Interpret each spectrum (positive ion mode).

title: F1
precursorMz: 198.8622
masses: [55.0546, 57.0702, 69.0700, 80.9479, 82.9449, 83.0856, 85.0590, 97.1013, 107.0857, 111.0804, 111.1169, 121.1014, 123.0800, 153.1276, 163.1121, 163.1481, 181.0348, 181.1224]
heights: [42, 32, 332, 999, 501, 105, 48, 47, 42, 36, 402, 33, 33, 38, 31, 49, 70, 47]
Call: No confident formula. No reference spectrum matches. Retention 4.1 min.

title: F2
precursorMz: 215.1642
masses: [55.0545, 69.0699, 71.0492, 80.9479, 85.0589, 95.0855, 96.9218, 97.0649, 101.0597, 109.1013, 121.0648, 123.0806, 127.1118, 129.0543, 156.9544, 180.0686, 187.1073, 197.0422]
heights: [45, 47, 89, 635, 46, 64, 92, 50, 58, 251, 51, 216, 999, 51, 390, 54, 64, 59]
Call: Best ion formula, uncertain: C12H23O3+. (p = 0.59). Retention 4.1 min.

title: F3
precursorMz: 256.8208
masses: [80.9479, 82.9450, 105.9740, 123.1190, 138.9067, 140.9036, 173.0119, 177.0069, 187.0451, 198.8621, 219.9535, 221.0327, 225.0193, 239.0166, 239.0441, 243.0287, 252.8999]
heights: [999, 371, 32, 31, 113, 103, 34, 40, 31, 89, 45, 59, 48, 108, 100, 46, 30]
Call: Reads as inorganic or metal-containing ion. (p = 0.80). Retention 4.2 min.

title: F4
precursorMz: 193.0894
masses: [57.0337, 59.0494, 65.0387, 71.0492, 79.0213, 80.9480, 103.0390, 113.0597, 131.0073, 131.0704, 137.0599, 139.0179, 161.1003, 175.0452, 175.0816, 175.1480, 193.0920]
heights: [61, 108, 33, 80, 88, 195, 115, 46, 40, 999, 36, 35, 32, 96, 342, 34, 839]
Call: Fragments with one fitting formula: 131.0704 C6H11O3+, 103.0390 C4H7O3+, 59.0494 C3H7O+. No confident formula. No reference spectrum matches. Retention 4.2 min.

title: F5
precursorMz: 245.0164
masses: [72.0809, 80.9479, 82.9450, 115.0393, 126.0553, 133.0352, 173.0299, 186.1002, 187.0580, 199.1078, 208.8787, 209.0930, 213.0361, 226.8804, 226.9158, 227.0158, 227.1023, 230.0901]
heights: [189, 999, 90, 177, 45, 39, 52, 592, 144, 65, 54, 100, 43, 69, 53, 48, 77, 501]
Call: No confident formula. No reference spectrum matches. Retention 4.2 min.

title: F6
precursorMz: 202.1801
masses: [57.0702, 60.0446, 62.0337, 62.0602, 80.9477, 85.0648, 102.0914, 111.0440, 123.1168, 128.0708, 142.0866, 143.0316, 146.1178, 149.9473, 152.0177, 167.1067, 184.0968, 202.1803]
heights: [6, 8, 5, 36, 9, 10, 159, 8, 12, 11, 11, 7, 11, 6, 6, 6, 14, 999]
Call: Likely 4-Hydroxy-1-(2-hydroxyethyl)-2,2,6,6-tetramethylpiperidine, CC1(C)CC(O)CC(C)(C)N1CCO (C11H23NO2, [M+H]+). Likely class: Piperidines. (p = 0.76). Retention 4.2 min.
Chance of each structure for C11H23NO2 [M+H]+: 4-Hydroxy-1-(2-hydroxyethyl)-2,2,6,6-tetramethylpiperidine, CC1(C)CC(O)CC(C)(C)N1CCO (0.76); 1-(2-hydroxyethyl)-2,2,5,6-tetramethylpiperidin-4-ol, CC1C(O)CC(C)(C)N(CCO)C1C (0.04); 1-(2-hydroxyethyl)-2,2,5,5-tetramethylpiperidin-4-ol, CC1(C)CN(CCO)C(C)(C)CC1O (0.04); something else (0.16)

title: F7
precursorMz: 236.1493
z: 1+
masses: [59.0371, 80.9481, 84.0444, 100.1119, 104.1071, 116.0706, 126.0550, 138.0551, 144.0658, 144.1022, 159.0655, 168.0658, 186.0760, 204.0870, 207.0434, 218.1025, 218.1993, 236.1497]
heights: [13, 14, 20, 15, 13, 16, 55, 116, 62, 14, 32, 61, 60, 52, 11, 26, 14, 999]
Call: Neutral losses: C5H8O4 to 104.1071. Best ion formula, uncertain: C10H22NO5+. The call may need more than this one scan. (p = 0.54). Retention 4.2 min.
Chance of each structure for C10H21NO5 [M]+: C[N+](C)(C)C(CCOCC(O)CO)C(=O)[O-] (0.24); something else (0.76)

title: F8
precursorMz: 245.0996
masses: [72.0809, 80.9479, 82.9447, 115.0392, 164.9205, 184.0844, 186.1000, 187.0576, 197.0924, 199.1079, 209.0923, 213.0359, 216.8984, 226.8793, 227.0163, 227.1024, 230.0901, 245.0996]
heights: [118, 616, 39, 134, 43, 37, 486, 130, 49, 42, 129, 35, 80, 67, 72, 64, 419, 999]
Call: Fragments with one fitting formula: 72.0809 C4H10N+. No confident formula. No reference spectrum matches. Retention 4.2 min.

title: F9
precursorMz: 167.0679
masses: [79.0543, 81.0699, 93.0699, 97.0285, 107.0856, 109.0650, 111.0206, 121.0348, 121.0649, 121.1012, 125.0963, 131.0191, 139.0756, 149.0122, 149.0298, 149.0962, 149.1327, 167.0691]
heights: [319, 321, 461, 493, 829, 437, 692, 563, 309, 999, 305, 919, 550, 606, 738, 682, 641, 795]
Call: Fragments with one fitting formula: 97.0285 C5H5O2+, 81.0699 C6H9+. No confident formula. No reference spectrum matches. Retention 4.2 min.

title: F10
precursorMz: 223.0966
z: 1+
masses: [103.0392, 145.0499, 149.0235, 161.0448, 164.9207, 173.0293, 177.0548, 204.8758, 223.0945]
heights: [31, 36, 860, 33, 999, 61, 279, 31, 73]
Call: Neutral losses: C2H6O to 177.0548. The ion is C12H15O4+. (p = 0.99). Retention 4.2 min.

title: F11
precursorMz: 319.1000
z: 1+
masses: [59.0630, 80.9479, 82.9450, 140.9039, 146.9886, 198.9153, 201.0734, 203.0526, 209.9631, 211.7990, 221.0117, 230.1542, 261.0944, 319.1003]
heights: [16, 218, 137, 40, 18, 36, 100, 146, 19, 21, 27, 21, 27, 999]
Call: Ion C11H20NaO9+, likely [M+Na]+ of C11H20O9; structure open. Retention 4.2 min.

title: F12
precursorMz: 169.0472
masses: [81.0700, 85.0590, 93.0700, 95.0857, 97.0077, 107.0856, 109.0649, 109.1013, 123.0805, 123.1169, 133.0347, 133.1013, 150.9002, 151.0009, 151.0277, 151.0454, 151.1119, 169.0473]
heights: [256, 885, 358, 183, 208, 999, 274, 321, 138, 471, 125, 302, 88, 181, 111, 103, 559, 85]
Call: Best ion formula, uncertain: C6H10NaO4+. Much of the strong signal is not assigned to this ion. Retention 4.2 min.

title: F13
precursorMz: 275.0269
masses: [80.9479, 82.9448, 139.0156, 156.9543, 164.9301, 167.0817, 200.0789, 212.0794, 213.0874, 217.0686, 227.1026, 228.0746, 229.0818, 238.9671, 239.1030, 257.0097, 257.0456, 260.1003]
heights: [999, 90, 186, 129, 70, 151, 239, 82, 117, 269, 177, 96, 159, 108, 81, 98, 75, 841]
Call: No confident formula. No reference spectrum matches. Retention 4.2 min.

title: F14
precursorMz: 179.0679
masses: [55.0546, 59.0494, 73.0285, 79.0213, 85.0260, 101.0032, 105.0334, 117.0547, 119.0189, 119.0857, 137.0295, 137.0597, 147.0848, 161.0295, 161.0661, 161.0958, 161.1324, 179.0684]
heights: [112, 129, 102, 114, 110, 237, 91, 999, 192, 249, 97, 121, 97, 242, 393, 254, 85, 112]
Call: Fragments with one fitting formula: 137.0597 C8H9O2+, 117.0547 C5H9O3+, 59.0494 C3H7O+. No confident formula. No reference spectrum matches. Retention 4.2 min.

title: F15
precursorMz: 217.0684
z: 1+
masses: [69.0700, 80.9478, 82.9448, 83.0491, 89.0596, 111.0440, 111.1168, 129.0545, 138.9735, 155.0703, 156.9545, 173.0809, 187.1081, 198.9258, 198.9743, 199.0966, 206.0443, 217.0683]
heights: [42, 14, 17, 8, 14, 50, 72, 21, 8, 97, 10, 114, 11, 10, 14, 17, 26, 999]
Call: Best ion formula, uncertain: C7H14NaO6+. May be an in-source fragment. Retention 4.2 min.

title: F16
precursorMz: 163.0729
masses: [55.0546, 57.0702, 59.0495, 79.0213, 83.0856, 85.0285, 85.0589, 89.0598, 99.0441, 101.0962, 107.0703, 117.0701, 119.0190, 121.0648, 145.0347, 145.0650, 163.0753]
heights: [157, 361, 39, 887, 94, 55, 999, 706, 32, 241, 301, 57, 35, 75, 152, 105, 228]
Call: Ion C10H11O2+, likely [M+H]+ of C10H10O2; structure open. Much of the strong signal is not assigned to this ion. Retention 4.2 min.

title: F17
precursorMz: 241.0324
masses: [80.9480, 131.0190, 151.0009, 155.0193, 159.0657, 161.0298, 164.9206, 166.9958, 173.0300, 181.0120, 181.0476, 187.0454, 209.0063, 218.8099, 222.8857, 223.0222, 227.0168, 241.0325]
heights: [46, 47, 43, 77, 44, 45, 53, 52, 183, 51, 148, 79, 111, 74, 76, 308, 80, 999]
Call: Neutral losses: H2O to 223.0222, CH4O to 209.0063, C2H4O2 to 181.0120. No confident formula. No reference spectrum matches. Retention 4.2 min.

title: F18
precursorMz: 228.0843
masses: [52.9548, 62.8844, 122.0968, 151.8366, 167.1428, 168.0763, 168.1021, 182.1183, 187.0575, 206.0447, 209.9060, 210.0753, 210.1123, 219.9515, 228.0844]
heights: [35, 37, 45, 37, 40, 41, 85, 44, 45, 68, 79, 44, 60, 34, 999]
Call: Best ion formula, uncertain: C8H15NNaO5+. The call may need more than this one scan. Retention 4.2 min.

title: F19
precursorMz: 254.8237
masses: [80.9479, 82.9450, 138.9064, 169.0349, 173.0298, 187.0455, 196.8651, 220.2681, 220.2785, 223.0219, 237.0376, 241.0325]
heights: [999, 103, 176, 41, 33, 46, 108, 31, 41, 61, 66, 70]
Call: Likely salt cluster ion: Cl4Na5+. (p = 0.97). Retention 4.3 min.

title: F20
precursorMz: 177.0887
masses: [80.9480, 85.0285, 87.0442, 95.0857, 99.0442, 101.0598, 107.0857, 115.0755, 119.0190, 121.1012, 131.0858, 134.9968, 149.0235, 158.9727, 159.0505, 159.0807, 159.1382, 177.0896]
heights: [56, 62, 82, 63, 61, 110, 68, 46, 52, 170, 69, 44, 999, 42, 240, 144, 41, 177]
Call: The ion is C9H14NaO2+. This ion alone may not settle the call. Retention 4.3 min.

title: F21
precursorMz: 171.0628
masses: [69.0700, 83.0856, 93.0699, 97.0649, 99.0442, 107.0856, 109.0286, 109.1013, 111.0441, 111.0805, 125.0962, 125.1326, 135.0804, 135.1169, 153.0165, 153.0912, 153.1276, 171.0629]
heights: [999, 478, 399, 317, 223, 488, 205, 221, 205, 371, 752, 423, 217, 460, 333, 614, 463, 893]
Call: Ion C6H12NaO4+, likely [M+Na]+ of C6H12O4; structure open. Retention 4.3 min.

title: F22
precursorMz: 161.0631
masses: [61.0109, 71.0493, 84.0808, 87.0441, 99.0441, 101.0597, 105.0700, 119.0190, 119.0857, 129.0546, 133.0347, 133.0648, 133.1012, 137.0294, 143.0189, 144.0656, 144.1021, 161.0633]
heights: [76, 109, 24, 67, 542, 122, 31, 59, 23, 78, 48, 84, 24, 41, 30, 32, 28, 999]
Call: Best ion formula, uncertain: C7H13O2S+. The call may need more than this one scan. (p = 0.70). Retention 4.3 min.

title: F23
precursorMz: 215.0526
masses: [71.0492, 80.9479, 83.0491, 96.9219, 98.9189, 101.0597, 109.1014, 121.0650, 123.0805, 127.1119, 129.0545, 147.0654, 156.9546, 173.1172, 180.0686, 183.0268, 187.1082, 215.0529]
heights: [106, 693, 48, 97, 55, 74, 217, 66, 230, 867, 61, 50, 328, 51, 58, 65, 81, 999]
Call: Best ion formula, uncertain: C7H12NaO6+. Retention 4.3 min.

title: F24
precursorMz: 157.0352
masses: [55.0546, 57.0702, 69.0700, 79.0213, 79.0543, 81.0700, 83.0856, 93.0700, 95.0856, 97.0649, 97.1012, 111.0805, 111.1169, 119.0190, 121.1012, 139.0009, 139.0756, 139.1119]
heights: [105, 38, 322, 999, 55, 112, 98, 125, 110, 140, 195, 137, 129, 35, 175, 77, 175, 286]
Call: Best ion formula, uncertain: C4H13O2S2+. Much of the strong signal is not assigned to this ion. Retention 4.3 min.

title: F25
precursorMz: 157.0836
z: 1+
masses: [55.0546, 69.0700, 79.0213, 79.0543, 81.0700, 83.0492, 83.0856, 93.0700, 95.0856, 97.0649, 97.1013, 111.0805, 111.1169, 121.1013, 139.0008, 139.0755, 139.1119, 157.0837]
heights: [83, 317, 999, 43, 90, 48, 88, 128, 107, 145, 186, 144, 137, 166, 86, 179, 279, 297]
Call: Ion C6H14NaO3+, likely [M+Na]+ of C6H14O3; structure open. Much of the strong signal is not assigned to this ion. Retention 4.3 min.

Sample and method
Listed for the study as a whole: Synechococcus, environmental samples
Mass spectrometer: Q Exactive HF
Preparation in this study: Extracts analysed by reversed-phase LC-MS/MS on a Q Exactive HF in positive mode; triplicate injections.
Sample metadata: method: positive mode LC-MS/MS, Q Exactive HF
Data set: DOM Interlab-LCMS 2021 - Lab24
Tags: InterLab Study, DOM
